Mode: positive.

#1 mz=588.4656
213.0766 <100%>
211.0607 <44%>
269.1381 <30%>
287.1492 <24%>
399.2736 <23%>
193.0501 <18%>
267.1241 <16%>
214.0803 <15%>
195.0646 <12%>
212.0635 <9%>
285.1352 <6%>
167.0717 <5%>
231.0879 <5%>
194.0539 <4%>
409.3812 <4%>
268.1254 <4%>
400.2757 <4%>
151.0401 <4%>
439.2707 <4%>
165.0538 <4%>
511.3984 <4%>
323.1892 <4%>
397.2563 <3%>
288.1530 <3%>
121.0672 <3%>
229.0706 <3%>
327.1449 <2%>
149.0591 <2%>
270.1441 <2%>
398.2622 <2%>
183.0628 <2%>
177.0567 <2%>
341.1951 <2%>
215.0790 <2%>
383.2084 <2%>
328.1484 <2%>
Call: Ion formula probably C36H62NO5+. This scan alone may not settle the call. Estimated probability 0.82. Eluted at 14.8 min.
Peak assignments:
167.0717 C9H11O3+
193.0501 C10H9O4+
195.0646 C10H11O4+
211.0607 C10H11O5+
213.0766 C10H13O5+
267.1241 C14H19O5+
269.1381 C14H21O5+
409.3812 C30H49+

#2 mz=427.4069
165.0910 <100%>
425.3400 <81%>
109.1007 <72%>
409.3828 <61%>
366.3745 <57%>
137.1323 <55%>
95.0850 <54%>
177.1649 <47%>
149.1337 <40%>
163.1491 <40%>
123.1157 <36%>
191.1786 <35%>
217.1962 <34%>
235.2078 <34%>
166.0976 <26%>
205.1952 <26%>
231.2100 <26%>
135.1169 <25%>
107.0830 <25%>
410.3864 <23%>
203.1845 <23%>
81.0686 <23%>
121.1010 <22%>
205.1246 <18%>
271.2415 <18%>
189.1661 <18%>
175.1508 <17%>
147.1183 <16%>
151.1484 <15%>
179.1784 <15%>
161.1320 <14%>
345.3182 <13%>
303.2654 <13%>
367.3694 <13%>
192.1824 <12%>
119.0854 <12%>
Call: Low-mass fragments fit 151.1484 C11H19+. Formula: undetermined. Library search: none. Eluted at 14.8 min.

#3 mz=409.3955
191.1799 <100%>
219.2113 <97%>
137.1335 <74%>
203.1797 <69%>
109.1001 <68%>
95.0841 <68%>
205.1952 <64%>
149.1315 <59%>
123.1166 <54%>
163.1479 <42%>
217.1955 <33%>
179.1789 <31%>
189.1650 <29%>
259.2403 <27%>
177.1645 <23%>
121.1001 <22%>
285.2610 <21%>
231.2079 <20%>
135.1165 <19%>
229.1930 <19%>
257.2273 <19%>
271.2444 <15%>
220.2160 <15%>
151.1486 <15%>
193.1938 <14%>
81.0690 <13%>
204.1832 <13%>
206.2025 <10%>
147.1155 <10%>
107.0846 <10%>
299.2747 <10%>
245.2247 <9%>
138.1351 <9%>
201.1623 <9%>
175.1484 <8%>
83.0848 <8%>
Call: Low-mass fragments fit 151.1486 C11H19+, 137.1335 C10H17+, 83.0848 C6H11+. Formula: undetermined. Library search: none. Eluted at 14.9 min.

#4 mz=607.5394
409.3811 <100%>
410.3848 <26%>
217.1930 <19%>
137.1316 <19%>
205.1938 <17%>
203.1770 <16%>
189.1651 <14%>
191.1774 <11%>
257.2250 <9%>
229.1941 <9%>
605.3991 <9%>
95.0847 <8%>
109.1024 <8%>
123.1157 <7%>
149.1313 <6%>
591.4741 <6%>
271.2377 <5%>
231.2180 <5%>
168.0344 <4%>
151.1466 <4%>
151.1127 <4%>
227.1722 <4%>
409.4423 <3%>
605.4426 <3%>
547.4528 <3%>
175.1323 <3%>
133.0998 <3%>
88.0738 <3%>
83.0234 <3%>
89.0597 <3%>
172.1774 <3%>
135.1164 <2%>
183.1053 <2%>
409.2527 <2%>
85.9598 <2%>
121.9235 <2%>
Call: Low-mass fragments fit 109.1024 C8H13+. Ranked ion formulas (unconfirmed): C37H71N2O4+ (score 0.25, explains 89%). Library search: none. Eluted at 14.9 min.

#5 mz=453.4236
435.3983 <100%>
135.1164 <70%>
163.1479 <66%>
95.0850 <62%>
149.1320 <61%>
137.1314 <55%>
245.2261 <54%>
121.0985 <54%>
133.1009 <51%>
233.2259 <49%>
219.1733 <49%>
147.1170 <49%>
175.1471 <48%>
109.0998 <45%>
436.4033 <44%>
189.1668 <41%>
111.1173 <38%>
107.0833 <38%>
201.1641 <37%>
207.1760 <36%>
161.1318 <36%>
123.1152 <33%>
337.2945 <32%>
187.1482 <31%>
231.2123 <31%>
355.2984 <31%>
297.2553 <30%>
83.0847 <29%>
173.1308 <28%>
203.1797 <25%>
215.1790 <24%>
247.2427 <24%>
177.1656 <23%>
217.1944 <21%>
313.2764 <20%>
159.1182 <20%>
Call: Low-mass fragments fit 147.1170 C11H15+, 111.1173 C8H15+, 83.0847 C6H11+. Formula: undetermined. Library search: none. Eluted at 15.5 min.

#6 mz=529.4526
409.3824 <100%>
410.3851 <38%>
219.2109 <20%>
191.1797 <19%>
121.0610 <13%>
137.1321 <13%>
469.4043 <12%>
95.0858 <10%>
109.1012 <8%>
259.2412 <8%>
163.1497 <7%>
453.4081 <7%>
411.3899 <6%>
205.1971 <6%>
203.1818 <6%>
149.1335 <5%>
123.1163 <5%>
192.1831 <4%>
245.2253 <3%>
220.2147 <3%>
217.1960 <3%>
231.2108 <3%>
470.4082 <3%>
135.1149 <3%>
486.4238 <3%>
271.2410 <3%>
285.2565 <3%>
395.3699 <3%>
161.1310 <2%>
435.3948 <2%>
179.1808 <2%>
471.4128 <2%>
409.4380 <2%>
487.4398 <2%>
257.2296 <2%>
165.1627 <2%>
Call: Low-mass fragments fit 95.0858 C7H11+. Formula: undetermined. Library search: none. Eluted at 15.6 min.

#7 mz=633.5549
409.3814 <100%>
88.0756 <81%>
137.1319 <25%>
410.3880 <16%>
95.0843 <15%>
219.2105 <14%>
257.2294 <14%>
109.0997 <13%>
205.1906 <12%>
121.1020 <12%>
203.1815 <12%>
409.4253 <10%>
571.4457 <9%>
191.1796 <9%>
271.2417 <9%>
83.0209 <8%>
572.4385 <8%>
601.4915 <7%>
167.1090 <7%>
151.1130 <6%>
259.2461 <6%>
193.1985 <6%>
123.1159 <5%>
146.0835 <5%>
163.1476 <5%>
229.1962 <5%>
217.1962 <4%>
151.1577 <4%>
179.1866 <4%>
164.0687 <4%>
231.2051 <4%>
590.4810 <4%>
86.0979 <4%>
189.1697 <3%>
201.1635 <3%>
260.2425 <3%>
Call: Low-mass fragments fit 151.1130 C10H15O+, 88.0756 C4H10NO+. Formula: undetermined. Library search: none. Eluted at 15.6 min.

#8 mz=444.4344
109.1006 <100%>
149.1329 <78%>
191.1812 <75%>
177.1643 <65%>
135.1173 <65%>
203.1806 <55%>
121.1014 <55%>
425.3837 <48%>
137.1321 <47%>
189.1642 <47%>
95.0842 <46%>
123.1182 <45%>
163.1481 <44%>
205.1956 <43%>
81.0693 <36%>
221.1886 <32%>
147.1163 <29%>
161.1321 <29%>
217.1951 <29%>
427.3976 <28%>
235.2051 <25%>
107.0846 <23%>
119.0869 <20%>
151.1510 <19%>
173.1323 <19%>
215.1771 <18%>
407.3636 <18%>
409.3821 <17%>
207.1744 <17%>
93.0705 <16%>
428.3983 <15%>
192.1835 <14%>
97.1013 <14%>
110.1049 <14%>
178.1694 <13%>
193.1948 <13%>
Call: Low-mass fragments fit 135.1173 C10H15+, 123.1182 C9H15+, 97.1013 C7H13+, 93.0705 C7H9+. Formula: undetermined. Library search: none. Eluted at 15.7 min.

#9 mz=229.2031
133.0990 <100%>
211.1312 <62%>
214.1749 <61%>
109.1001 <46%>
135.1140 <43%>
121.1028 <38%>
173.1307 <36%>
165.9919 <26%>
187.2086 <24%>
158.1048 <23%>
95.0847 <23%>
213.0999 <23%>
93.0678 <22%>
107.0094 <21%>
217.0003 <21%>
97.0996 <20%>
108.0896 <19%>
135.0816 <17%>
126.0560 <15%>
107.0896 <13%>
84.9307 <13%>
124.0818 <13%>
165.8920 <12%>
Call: Formula: undetermined. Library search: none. Eluted at 15.9 min.

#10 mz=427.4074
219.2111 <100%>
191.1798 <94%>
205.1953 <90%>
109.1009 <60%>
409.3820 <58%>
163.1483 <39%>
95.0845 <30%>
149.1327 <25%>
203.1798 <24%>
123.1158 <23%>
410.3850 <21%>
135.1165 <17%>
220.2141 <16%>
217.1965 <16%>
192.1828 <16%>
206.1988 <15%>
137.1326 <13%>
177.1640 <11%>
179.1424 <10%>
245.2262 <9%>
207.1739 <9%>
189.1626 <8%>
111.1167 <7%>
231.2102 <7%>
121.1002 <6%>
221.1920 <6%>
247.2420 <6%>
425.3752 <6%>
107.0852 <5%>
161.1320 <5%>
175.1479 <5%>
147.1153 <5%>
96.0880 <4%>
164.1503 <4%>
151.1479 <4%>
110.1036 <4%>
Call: Low-mass fragments fit 111.1167 C8H15+. Formula: undetermined. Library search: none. Eluted at 16.4 min.

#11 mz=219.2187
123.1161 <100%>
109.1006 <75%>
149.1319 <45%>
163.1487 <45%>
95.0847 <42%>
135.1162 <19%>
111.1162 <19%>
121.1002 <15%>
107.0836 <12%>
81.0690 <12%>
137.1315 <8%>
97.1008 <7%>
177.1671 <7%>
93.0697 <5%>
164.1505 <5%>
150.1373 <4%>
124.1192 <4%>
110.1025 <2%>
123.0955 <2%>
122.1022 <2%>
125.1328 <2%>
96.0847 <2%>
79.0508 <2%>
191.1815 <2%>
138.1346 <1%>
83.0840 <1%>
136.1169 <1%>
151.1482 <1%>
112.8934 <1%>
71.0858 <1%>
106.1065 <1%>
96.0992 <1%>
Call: Formula: undetermined. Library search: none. Eluted at 16.4 min.

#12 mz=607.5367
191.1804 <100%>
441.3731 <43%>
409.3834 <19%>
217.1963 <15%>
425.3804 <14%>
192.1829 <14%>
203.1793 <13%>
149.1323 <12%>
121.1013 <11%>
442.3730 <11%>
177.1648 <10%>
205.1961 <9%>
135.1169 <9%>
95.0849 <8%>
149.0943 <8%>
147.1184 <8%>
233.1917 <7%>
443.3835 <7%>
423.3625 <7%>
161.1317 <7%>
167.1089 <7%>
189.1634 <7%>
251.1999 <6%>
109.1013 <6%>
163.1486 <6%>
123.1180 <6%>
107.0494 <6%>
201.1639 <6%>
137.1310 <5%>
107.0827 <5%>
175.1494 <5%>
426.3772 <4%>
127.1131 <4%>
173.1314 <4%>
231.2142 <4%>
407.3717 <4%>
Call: Low-mass fragments fit 123.1180 C9H15+. Formula: undetermined. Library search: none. Eluted at 16.5 min.

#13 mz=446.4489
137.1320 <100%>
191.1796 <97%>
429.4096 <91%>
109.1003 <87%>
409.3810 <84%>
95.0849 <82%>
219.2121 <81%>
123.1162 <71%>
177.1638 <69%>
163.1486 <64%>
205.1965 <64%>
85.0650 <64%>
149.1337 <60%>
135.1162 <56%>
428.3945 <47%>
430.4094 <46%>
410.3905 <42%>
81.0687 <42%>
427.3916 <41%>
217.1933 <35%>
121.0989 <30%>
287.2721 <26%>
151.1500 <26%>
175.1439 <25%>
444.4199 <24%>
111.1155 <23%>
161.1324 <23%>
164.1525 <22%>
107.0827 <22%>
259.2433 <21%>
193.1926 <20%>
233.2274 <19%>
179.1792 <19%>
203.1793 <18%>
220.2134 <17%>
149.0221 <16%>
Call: Low-mass fragments fit 111.1155 C8H15+. Ranked ion formulas (unconfirmed): C29H56N3+ (score 0.11, explains 78%). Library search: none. Eluted at 16.6 min.

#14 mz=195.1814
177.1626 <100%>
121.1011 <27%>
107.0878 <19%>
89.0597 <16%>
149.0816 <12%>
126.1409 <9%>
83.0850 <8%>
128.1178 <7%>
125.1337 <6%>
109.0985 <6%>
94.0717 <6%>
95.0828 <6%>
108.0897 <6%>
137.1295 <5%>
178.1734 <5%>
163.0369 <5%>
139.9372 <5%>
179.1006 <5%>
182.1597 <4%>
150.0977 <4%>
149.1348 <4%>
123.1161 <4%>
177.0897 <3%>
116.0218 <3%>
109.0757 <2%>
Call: Formula: undetermined. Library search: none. Eluted at 16.8 min.

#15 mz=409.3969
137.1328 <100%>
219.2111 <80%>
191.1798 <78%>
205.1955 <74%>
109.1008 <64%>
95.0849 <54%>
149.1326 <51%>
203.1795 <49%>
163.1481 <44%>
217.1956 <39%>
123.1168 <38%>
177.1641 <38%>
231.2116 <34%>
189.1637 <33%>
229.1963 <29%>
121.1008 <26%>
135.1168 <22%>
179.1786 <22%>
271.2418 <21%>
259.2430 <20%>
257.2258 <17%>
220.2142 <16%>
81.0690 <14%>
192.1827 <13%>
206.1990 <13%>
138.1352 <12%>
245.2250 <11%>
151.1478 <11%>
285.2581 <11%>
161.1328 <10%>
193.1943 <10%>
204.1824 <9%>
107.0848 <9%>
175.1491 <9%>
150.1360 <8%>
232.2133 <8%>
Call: Low-mass fragments fit 137.1328 C10H17+. Formula: undetermined. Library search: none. Eluted at 16.8 min.

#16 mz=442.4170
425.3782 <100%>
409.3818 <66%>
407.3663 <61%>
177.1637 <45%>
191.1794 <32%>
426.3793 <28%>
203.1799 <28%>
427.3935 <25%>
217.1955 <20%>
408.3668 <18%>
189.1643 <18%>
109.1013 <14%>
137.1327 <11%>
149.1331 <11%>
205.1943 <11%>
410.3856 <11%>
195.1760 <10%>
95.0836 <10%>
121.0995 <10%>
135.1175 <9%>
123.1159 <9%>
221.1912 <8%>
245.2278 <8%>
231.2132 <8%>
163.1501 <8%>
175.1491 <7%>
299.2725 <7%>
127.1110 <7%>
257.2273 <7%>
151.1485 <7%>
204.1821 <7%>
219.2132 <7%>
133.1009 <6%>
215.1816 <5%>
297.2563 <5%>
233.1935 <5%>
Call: Ion formula probably C31H53O+. The selected precursor is its M+1 isotope peak. Estimated probability 0.61. Eluted at 16.8 min.

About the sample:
Species: Euphorbia globosa
MS platform: Maxis II q-TOF
Preparation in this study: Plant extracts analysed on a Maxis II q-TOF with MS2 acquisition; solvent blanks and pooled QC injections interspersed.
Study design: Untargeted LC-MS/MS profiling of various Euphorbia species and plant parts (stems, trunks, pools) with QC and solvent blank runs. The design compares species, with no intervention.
Dataset: Various plant parts
Accession: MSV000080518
